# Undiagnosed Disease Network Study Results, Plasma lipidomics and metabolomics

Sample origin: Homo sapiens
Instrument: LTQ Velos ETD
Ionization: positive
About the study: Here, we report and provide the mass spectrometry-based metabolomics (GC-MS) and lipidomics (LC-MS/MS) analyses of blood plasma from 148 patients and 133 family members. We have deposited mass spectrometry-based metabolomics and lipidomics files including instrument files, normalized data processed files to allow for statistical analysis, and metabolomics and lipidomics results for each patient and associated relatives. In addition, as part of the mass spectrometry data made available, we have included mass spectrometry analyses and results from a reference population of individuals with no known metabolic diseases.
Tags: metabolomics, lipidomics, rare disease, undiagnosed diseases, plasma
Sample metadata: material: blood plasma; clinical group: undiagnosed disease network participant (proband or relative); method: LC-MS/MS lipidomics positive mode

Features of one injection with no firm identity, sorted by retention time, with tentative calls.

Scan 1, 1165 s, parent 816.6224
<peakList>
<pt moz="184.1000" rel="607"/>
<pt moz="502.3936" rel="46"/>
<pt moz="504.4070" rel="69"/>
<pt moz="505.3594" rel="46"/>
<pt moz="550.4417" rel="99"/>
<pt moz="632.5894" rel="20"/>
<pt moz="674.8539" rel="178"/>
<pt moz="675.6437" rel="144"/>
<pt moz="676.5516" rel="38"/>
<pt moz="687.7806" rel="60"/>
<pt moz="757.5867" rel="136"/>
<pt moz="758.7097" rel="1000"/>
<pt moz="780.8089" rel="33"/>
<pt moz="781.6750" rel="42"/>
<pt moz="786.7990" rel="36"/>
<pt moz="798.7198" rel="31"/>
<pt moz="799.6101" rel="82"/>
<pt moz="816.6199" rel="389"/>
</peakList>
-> Ion formula probably C44H87N3O8P+. This ion alone may not settle the call.

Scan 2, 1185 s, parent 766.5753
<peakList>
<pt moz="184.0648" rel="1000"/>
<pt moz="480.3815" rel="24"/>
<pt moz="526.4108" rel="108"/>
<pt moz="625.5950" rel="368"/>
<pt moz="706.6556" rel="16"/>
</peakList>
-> Ion formula probably C44H81NO7P+. Likely class: Glycerophospholipids. This scan alone may not settle the call. Estimated probability 0.86.

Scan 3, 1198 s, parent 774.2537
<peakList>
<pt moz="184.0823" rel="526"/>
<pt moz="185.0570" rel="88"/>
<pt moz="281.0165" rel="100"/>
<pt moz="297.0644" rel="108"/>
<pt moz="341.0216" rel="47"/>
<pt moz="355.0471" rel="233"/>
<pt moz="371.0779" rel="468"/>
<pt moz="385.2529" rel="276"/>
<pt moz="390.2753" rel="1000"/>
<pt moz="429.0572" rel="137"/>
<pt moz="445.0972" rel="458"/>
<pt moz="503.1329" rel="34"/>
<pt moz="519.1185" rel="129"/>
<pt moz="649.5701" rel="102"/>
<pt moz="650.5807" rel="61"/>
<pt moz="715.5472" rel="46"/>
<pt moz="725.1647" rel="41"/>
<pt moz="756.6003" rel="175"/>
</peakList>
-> Likely siloxane background ion. This scan alone may not settle the call. Estimated probability 0.93.

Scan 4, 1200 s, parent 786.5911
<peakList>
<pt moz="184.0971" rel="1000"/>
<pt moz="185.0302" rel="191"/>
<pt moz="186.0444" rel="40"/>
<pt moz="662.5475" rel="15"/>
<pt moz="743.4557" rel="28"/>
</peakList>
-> Tentatively the lipid PC 36:3 (C44H82NO8P, [M+H]+). What was isolated is the M+2 isotope of that ion. Estimated probability 0.59.

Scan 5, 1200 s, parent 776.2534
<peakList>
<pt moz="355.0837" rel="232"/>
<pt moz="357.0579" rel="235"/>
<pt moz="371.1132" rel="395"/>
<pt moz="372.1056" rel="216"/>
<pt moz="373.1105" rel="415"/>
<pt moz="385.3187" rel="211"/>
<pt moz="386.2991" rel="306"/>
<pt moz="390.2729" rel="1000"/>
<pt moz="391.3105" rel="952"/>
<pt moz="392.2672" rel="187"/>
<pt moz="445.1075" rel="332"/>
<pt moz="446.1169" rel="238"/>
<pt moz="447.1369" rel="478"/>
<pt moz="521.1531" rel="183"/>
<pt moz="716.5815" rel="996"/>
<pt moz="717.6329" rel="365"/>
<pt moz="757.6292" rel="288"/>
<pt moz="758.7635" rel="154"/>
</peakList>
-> Likely siloxane background ion. This scan alone may not settle the call. Estimated probability 0.87.

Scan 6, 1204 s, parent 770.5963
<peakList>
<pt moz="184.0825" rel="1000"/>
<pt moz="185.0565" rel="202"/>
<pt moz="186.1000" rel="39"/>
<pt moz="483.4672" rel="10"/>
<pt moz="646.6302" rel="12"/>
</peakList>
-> Ion formula probably C44H83NO7P+. What was isolated is the M+2 isotope of that ion.

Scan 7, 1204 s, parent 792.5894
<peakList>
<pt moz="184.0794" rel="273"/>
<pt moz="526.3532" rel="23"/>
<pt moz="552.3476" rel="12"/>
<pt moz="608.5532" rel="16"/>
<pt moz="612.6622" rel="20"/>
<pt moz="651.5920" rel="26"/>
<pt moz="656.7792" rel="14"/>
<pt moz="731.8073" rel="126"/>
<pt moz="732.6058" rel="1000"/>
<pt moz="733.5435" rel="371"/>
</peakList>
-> Probably PC 38:4, C46H84NO8P, as [M+H-H2O]+. This scan alone may not settle the call. Estimated probability 0.74.
Annotated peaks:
733.5435: C43H76NO6P+•

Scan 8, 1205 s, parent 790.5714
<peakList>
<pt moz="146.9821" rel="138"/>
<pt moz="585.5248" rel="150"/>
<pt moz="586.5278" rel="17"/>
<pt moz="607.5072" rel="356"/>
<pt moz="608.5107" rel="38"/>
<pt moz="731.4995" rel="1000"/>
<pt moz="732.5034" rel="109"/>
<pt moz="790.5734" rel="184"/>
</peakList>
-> Ion C44H82NNaO7P+, likely [M+Na]+ of C44H82NO7P; structure open. Estimated probability 0.77.
Annotated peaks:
146.9821: C2H5NaO4P+
585.5248: C39H69O3+
731.4995: C41H73NaO7P+ (C3H9N lost)
790.5734: C44H82NNaO7P+ (precursor)

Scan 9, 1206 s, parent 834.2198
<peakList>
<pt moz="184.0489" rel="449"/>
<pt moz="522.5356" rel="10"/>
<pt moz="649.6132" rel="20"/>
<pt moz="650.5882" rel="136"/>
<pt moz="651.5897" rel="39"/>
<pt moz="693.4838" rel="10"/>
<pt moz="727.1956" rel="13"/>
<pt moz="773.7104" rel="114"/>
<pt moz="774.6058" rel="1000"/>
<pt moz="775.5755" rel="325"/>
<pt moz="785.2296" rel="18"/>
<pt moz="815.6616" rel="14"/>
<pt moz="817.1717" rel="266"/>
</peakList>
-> Likely siloxane background ion. This scan alone may not settle the call. Estimated probability 0.93.

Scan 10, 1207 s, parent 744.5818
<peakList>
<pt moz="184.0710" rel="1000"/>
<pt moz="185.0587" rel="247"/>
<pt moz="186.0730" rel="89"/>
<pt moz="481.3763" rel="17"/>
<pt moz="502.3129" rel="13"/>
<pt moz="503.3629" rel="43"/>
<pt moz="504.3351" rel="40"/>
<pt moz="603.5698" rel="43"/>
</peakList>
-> Ion formula probably C42H81NO7P+. What was isolated is the M+2 isotope of that ion.

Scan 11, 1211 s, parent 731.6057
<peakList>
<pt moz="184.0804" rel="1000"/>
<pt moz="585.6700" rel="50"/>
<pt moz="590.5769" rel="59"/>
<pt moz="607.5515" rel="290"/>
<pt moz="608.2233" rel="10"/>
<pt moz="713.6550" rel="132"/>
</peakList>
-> Ion formula probably C41H84N2O6P+. This scan alone may not settle the call.

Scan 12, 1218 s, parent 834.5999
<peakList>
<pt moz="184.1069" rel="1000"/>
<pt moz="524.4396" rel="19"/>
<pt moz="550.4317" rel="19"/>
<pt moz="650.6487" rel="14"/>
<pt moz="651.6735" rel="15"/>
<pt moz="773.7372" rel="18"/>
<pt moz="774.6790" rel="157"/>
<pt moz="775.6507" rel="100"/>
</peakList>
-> Ion formula probably C48H85NO8P+. Some main peaks are unassigned, so the spectrum may be mixed.

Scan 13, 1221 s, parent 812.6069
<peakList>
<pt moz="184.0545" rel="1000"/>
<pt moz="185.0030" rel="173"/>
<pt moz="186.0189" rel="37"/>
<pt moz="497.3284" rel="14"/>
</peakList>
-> Ion formula probably C46H85NO8P+. What was isolated is the M+2 isotope of that ion.

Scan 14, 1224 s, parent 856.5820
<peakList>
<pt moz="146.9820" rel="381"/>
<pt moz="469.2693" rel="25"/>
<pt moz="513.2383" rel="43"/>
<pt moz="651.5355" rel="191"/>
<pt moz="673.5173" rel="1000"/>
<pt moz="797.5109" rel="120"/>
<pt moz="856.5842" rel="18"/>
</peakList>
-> Tentatively the lipid PC 40:6 (C48H84NO8P, [M+Na]+). Estimated probability 0.61.
Annotated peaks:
146.9820: C2H5NaO4P+
513.2383: C27H39NaO6P+
651.5355: C43H71O4+
797.5109: C45H75NaO8P+ (C3H9N lost)
856.5842: C48H84NNaO8P+ (precursor)

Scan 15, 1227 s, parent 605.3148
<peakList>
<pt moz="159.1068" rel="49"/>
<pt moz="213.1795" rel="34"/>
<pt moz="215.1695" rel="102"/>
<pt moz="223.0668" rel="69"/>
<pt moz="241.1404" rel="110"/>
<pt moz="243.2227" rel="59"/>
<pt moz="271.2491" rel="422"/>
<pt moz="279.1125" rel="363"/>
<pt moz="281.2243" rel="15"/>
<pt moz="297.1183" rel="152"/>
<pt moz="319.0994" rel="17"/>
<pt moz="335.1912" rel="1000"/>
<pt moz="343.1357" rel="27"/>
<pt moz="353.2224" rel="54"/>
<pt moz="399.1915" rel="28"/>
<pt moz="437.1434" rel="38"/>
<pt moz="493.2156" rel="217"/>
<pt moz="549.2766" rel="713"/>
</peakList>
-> Composition C33H51O6P2+; not identified further. This scan alone may not settle the call.
